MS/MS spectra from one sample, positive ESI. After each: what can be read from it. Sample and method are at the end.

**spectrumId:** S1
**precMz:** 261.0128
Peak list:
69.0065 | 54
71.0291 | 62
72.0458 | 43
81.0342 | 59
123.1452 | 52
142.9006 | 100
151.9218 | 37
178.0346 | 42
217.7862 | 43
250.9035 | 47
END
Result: No confident formula. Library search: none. Eluted at 7.6 min. Energy setting: 15.

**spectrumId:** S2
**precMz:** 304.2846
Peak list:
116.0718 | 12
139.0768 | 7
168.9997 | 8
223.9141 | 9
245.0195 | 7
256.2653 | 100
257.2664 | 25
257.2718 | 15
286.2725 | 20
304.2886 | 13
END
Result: Best ion formula, uncertain: C17H38NO3+. Confidence 0.54. Eluted at 7.6 min. Energy setting: 15.
Assigned peaks: 116.0718 C5H10NO2+; 256.2653 C16H34NO+; 286.2725 C17H36NO2+; 304.2886 C17H38NO3+ (precursor)

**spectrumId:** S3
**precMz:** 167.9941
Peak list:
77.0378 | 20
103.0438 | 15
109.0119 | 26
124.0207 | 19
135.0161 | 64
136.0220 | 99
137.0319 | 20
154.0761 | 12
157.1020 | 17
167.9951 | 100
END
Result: Ion formula C7H6NS2+; adduct and structure open. This scan alone may not settle the call. Eluted at 7.6 min. Energy setting: 15.

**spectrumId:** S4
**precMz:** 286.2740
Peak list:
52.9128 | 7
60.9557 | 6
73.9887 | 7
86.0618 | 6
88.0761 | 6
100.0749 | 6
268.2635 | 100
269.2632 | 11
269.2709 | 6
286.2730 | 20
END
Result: Best ion formula, uncertain: C17H36NO2+. Confidence 0.80. Eluted at 7.6 min. Energy setting: 15.
Assigned peaks: 88.0761 C4H10NO+; 100.0749 C5H10NO+; 268.2635 C17H34NO+; 286.2730 C17H36NO2+ (precursor)

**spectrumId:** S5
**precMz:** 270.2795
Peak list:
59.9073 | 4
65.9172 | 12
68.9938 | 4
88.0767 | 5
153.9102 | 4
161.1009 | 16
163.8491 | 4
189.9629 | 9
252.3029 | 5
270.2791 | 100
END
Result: No confident formula. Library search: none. Eluted at 7.7 min. Energy setting: 15.

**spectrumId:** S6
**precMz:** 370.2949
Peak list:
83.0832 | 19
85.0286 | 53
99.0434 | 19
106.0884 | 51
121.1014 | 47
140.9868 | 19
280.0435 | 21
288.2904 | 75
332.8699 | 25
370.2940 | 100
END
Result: No confident formula. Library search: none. Eluted at 7.7 min. Energy setting: 15.

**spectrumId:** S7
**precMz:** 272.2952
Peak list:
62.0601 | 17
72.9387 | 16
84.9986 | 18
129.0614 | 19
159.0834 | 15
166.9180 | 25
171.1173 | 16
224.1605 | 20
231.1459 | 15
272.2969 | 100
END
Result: Ion formula C17H38NO+; adduct and structure open. This scan alone may not settle the call. Much of the strong signal is not assigned to this ion. Eluted at 7.8 min. Energy setting: 15.

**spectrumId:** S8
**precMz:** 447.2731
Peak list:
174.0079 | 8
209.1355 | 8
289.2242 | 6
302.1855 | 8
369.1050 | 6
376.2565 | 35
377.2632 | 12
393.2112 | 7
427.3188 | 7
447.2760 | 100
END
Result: Likely multiply charged ion. This ion alone may not settle the call. Confidence 0.90. Eluted at 7.9 min. Energy setting: 15.

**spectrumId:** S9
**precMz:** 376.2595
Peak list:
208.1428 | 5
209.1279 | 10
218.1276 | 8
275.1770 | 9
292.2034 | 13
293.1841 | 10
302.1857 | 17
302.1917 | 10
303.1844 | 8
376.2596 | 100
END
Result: C21H34N3O3+; most likely C21H33N3O3 as [M+H]+. No structure assigned. Confidence 0.75. Eluted at 7.9 min. Energy setting: 15.
Chance of each structure for C21H33N3O3 [M+H]+: 44% CC(C)(C)C(=O)Nc1cc(NC(=O)C(C)(C)C)cc(NC(=O)C(C)(C)C)c1; 6% N-tert-butyl-3,5-bis(3-methylbutanoylamino)benzamide, CC(C)CC(=O)Nc1cc(NC(=O)CC(C)C)cc(C(=O)NC(C)(C)C)c1; 50% something else
Assigned peaks: 209.1279 C11H17N2O2+; 218.1276 C12H16N3O+; 275.1770 C16H23N2O2+; 292.2034 C16H26N3O2+; 302.1857 C17H24N3O2+; 303.1844 C18H25NO3+•; 376.2596 C21H34N3O3+ (precursor)

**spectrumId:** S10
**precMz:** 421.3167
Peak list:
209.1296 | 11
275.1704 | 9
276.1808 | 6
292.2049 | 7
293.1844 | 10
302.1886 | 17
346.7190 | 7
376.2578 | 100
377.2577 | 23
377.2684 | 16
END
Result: Formula candidates: C23H41N4O3+, score 0.33. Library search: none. Eluted at 7.9 min. Energy setting: 15.

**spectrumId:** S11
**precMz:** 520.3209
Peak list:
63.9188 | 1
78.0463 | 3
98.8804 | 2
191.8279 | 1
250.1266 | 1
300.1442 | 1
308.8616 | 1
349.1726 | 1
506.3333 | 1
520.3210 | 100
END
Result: Likely multiply charged ion. This ion alone may not settle the call. Confidence 0.90. The spectrum may be mixed. Eluted at 8.0 min. Energy setting: 15.

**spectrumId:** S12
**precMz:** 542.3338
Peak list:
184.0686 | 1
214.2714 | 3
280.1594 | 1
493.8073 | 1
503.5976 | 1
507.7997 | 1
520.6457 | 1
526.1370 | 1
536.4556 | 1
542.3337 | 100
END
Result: Likely multiply charged ion. This ion alone may not settle the call. Confidence 0.90. Eluted at 8.0 min. Energy setting: 15.

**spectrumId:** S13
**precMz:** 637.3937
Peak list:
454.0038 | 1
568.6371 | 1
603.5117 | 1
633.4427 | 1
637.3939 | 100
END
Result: Likely multiply charged ion. This ion alone may not settle the call. Confidence 0.90. The spectrum may be mixed. Eluted at 8.1 min. Energy setting: 15.

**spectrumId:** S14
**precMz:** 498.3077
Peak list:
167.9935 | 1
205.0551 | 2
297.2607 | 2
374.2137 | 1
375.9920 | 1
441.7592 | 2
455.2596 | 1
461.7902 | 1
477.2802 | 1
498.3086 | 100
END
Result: Likely multiply charged ion. This ion alone may not settle the call. Confidence 0.90. Eluted at 8.1 min. Energy setting: 15.

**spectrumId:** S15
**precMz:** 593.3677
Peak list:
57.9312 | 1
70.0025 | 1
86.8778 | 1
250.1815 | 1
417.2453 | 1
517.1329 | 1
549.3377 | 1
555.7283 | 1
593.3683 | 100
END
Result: Likely multiply charged ion. This ion alone may not settle the call. Confidence 0.90. Eluted at 8.1 min. Energy setting: 15.

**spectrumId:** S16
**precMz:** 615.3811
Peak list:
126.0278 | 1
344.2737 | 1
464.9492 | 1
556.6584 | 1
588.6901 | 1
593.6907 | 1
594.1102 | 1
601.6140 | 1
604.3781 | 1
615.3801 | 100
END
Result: Likely multiply charged ion. This ion alone may not settle the call. Confidence 0.90. Eluted at 8.1 min. Energy setting: 15.

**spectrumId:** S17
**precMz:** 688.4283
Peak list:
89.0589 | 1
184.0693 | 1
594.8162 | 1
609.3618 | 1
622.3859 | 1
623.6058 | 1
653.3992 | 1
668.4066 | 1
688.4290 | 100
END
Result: Likely multiply charged ion. This ion alone may not settle the call. Confidence 0.90. Eluted at 8.2 min. Energy setting: 15.

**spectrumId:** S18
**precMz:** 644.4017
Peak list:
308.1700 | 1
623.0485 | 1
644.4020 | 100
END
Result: Likely multiply charged ion. This ion alone may not settle the call. Confidence 0.90. Eluted at 8.3 min. Energy setting: 15.

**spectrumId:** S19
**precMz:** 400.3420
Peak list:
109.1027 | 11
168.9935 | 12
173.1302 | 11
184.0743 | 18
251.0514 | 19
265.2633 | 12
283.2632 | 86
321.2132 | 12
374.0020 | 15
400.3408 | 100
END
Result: Best ion formula, uncertain: C23H46NO4+. Eluted at 8.3 min. Energy setting: 15.

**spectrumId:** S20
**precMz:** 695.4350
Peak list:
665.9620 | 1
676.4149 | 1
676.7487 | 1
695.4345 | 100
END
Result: Likely multiply charged ion. This ion alone may not settle the call. Confidence 0.90. Eluted at 8.4 min. Energy setting: 15.

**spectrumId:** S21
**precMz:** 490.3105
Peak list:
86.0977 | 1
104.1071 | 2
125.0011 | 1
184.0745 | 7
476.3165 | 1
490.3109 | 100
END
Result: No confident formula. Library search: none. The spectrum may be mixed. Eluted at 8.5 min. Energy setting: 15.

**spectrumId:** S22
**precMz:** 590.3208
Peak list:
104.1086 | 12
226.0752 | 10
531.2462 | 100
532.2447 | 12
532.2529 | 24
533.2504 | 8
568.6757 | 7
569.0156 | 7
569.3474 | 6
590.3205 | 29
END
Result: A weak lead: LPC 22:6, C30H50NO7P, [M+Na]+. Confidence 0.53. Eluted at 8.6 min. Energy setting: 15.
Assigned peaks: 531.2462 C27H41NaO7P+; 532.2447 C26H40NNaO7P+; 590.3205 C30H50NNaO7P+ (precursor)

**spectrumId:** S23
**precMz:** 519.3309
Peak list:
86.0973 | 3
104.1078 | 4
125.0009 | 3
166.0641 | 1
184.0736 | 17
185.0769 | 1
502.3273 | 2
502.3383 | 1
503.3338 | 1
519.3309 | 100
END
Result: No confident formula. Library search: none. Eluted at 8.7 min. Energy setting: 15.

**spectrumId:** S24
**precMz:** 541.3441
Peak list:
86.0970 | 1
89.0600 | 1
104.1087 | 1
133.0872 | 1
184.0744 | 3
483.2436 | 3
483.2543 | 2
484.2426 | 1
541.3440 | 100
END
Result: Likely multiply charged ion. This ion alone may not settle the call. Confidence 0.90. Eluted at 8.7 min. Energy setting: 15.

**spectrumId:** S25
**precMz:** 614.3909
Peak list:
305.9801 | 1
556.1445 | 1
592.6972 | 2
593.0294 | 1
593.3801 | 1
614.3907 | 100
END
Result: Likely multiply charged ion. This ion alone may not settle the call. Confidence 0.90. Eluted at 8.8 min. Energy setting: 15.

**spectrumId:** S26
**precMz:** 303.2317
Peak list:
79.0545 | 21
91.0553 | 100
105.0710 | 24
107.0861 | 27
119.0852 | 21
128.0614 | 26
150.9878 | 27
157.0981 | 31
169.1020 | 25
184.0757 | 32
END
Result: No confident formula. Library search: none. Eluted at 8.8 min. Energy setting: 15.

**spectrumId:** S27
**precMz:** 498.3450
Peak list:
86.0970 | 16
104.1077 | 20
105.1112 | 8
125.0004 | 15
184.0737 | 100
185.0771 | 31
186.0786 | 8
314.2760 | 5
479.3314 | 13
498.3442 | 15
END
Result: No confident formula. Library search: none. Eluted at 8.9 min. Energy setting: 15.

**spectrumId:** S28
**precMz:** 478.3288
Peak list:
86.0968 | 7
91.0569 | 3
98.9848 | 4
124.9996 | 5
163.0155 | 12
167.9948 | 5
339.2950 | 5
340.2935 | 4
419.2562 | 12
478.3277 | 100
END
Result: Best ion formula, uncertain: C24H49NO6P+. This scan alone may not settle the call. Eluted at 8.9 min. Energy setting: 15.

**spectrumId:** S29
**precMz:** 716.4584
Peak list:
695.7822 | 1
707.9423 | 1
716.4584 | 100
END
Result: Likely multiply charged ion. This ion alone may not settle the call. Confidence 0.90. The spectrum may be mixed. Eluted at 9.0 min. Energy setting: 15.

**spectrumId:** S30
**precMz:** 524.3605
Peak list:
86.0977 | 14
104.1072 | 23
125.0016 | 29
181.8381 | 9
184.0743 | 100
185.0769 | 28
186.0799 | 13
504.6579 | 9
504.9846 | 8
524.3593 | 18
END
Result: Best ion formula, uncertain: C26H53NO7P+. What was isolated is the M+2 isotope of that ion. Confidence 0.75. Eluted at 9.1 min. Energy setting: 15.

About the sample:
Acquired on: Waters SYNAPT G2-S
